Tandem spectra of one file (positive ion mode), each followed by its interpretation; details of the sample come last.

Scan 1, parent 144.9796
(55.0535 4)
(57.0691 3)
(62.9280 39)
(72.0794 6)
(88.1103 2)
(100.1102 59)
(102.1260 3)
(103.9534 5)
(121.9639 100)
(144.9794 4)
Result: Reads as inorganic or metal-containing ion. (p = 0.80). Observed at 8.9 min.

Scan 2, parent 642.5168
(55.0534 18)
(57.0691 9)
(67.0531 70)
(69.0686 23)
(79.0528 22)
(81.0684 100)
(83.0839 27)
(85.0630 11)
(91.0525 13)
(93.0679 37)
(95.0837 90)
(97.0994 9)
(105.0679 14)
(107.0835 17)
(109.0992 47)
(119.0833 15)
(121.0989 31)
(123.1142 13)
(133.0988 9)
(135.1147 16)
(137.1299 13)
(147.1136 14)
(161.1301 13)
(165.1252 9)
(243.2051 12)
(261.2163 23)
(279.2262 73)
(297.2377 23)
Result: The ion is C33H72NO10+. This scan alone may not settle the call. Some main peaks are unassigned, so the spectrum may be mixed. Observed at 8.9 min.

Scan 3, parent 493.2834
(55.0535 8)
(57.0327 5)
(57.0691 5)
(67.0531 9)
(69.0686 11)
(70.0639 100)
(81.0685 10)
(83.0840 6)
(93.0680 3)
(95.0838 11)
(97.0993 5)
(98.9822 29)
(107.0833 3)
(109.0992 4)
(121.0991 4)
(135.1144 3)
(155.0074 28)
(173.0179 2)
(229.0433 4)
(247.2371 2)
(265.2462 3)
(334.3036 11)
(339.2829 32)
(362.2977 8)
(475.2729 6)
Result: Low-mass fragments fit 57.0691 C4H9+, 55.0535 C4H7+. Observed at 8.9 min.

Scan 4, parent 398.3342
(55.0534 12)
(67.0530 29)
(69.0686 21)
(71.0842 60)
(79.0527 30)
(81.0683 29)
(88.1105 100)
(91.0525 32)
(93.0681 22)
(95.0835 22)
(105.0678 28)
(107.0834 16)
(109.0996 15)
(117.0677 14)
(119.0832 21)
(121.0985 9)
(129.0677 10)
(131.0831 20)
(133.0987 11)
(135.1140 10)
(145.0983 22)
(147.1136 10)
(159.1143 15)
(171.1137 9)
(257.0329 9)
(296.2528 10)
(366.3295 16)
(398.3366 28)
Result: Low-mass fragments fit 55.0534 C4H7+. Observed at 8.9 min.

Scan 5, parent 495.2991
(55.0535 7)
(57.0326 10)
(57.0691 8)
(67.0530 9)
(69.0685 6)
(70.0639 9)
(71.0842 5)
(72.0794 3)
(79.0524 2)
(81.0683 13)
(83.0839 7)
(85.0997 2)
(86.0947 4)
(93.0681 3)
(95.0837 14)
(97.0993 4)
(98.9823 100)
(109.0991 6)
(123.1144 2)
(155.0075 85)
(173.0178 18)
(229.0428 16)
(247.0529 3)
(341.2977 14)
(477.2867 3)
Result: Low-mass fragments fit 57.0691 C4H9+, 55.0535 C4H7+. Observed at 8.9 min.

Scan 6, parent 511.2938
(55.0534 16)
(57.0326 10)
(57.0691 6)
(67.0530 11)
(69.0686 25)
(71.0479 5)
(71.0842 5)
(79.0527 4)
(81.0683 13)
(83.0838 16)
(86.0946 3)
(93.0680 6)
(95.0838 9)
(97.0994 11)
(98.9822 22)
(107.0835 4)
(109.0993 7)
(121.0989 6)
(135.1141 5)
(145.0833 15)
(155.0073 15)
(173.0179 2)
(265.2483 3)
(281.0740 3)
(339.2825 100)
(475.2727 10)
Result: Low-mass fragments fit 57.0691 C4H9+, 55.0534 C4H7+. Observed at 8.9 min.

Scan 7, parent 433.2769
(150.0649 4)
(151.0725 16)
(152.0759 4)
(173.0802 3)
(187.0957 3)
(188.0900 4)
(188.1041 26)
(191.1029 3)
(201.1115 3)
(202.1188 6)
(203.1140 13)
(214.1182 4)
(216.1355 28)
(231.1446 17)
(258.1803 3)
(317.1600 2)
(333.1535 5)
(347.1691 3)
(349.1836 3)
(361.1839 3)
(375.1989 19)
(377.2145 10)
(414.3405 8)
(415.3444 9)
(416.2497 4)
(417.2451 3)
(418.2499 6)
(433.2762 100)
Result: Neutral losses: NH3 to 416.2497, C4H8 to 377.2145. Low-mass fragments fit 173.0802 C8H13O4+. Observed at 8.9 min.

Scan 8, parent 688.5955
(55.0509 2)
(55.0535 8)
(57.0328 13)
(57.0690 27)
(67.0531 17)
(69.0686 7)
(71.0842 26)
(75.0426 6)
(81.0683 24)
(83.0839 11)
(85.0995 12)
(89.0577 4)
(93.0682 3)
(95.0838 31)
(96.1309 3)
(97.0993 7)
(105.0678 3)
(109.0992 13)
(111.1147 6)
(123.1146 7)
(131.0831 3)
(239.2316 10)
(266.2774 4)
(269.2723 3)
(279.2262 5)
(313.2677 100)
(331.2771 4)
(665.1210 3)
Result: Low-mass fragments fit 57.0328 C3H5O+, 55.0535 C4H7+. Observed at 8.9 min.

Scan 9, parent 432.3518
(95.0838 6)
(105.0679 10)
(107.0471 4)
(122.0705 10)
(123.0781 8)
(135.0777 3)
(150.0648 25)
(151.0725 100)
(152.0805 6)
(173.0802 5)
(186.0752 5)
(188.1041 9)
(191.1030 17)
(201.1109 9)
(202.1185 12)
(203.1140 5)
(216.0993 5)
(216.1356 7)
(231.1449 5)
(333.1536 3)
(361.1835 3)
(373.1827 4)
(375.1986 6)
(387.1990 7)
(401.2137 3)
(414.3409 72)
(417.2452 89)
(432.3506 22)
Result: Neutral losses: H2O to 414.3409. Low-mass fragments fit 122.0705 C6H8N3+. Observed at 9.0 min.

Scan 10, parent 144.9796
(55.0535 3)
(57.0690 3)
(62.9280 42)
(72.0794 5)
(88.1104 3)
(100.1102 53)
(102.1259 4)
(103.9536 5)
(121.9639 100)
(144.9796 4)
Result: Reads as inorganic or metal-containing ion. (p = 0.80). Observed at 9.0 min.

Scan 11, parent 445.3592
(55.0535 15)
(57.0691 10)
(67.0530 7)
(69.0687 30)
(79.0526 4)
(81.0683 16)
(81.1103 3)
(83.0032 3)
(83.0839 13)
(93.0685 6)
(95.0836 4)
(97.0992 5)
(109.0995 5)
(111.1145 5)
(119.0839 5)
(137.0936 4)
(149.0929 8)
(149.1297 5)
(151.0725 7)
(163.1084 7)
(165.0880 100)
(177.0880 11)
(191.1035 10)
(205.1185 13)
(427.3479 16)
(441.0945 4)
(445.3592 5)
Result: Neutral losses: H2O to 427.3479. Low-mass fragments fit 57.0691 C4H9+, 55.0535 C4H7+. Observed at 9.0 min.

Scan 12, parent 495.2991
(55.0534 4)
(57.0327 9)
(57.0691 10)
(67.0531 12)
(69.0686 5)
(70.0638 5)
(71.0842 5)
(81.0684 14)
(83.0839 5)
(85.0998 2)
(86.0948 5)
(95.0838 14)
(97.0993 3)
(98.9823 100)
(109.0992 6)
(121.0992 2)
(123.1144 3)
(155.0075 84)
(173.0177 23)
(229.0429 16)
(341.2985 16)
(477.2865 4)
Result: Low-mass fragments fit 57.0691 C4H9+, 57.0327 C3H5O+. Observed at 9.0 min.

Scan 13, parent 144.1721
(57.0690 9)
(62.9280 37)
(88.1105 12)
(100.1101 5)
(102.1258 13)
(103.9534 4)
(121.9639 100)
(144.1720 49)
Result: Neutral losses: C3H6 to 102.1258, C4H8 to 88.1105. Low-mass fragments fit 57.0690 C4H9+. Observed at 9.0 min.

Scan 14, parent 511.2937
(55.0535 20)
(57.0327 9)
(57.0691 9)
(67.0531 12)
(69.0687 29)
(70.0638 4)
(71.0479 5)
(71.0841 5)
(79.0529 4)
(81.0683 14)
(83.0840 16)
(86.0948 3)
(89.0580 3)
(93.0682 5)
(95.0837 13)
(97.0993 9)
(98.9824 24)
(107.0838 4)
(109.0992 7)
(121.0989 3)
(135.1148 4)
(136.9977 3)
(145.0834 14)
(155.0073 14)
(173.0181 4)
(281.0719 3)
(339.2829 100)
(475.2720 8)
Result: Low-mass fragments fit 57.0691 C4H9+, 57.0327 C3H5O+, 55.0535 C4H7+. Observed at 9.0 min.

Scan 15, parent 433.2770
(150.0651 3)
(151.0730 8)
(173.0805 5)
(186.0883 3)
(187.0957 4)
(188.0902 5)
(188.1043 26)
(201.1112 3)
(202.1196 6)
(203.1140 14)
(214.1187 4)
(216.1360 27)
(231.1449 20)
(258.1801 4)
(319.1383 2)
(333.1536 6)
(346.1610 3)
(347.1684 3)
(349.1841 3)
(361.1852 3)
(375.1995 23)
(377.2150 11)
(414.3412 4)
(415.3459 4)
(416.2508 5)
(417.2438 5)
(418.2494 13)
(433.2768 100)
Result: Neutral losses: NH3 to 416.2508. Low-mass fragments fit 150.0651 C7H8N3O+. Observed at 9.0 min.

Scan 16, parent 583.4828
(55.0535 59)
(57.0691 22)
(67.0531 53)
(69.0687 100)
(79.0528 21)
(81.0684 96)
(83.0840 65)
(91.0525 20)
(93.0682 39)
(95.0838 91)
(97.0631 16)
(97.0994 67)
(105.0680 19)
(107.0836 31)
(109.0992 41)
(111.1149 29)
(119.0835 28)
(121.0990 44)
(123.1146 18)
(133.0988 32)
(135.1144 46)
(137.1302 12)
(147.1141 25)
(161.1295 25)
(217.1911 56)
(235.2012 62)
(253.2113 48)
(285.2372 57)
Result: Low-mass fragments fit 57.0691 C4H9+, 55.0535 C4H7+. Observed at 9.0 min.

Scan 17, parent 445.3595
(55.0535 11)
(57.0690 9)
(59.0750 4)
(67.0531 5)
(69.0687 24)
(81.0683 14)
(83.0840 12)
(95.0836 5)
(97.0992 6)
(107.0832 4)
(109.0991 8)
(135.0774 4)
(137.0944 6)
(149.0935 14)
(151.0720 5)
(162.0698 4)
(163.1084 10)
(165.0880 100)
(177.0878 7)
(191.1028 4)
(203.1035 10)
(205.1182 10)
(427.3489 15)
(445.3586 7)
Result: Neutral losses: H2O to 427.3489. Low-mass fragments fit 55.0535 C4H7+. Observed at 9.0 min.

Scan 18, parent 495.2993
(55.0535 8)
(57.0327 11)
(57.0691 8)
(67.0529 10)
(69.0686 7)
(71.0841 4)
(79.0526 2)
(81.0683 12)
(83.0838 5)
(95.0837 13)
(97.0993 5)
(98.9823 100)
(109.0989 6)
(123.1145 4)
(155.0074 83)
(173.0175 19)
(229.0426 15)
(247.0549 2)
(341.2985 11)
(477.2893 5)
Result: Low-mass fragments fit 57.0691 C4H9+, 57.0327 C3H5O+, 55.0535 C4H7+. Observed at 9.1 min.

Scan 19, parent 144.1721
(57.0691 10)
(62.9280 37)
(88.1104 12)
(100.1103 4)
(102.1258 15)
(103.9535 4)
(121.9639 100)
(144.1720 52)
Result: Neutral losses: C3H6 to 102.1258, C4H8 to 88.1104. Low-mass fragments fit 57.0691 C4H9+. Observed at 9.1 min.

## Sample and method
Organism or sample type: Mus musculus
MS platform: Q Exactive
Strain: C57BL/6J
Material: feces
Method: Q Exactive
Title: Hyperglycemic Gut Antibiotic Resilience
Repository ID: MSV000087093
